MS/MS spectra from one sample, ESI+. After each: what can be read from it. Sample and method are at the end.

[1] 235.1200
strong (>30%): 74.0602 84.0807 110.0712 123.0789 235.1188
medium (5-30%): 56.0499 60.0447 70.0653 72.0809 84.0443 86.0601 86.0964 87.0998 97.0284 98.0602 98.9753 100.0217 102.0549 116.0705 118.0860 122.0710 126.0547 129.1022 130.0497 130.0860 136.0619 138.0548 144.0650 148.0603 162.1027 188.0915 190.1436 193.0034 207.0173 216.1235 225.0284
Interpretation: By mass alone: 138.0548 C7H8NO2+, 130.0860 C6H12NO2+, 129.1022 C6H13N2O+, 126.0547 C6H8NO2+, 122.0710 C6H8N3+, 118.0860 C5H12NO2+, 116.0705 C5H10NO2+, 110.0712 C5H8N3+, 102.0549 C4H8NO2+, 98.0602 C5H8NO+, 86.0964 C5H12N+, 86.0601 C4H8NO+, 84.0807 C5H10N+, 84.0443 C4H6NO+, 74.0602 C3H8NO+, 72.0809 C4H10N+, 70.0653 C4H8N+, 60.0447 C2H6NO+, 56.0499 C3H6N+. Eluted at 0.3 min.

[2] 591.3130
strong (>30%): 413.2660 [C24H38NaO4+ (C6H10O6 lost)]
medium (5-30%): 139.0364 [C5H8NaO3+] 183.0266 [C6H8NaO5+] 201.0370 [C6H10NaO6+] 299.1369 343.1632 414.2686 591.3165 [precursor]
weak (<5%): 64.9554 103.0740 162.8676 180.1021 586.6604
Interpretation: Likely formula C30H48O10 ([M+Na]+, ion C30H48NaO10+). Likely class: Steroids and steroid derivatives. This ion alone may not settle the call. Eluted at 4.8 min.

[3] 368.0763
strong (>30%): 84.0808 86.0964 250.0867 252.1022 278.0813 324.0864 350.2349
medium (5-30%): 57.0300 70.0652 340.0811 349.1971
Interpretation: Mass differences fit CO to 340.0811, CO2 to 324.0864. Formula candidates: C19H14NO7+, score 0.75. If C19H14NO7+: main product ions: 340.0811 C18H14NO6+, 324.0864 C18H14NO5+, 278.0813 C17H12NO3+, 252.1022 C16H14NO2+, 250.0867 C16H12NO2+. Eluted at 3.2 min.

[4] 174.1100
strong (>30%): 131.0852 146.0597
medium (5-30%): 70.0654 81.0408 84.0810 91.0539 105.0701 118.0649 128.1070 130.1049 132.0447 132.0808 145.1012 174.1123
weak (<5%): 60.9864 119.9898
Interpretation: Unassigned. Eluted at 2.5 min.

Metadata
Organism or sample type: Mus musculus
Acquired on: Q Exactive
Preparation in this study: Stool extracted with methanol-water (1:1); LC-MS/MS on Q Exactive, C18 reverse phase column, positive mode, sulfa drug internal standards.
Run details: treatment: MV; extract: methanol-water (1:1); latitude and longitude as deposited: 42.06 N, 87.67 W; strain: C57BL/6N; method: C18 reverse phase, positive mode, Q Exactive; time: necropsy; sleep: sleep deprivation; material: stool
Title: ONR Primary - Stool
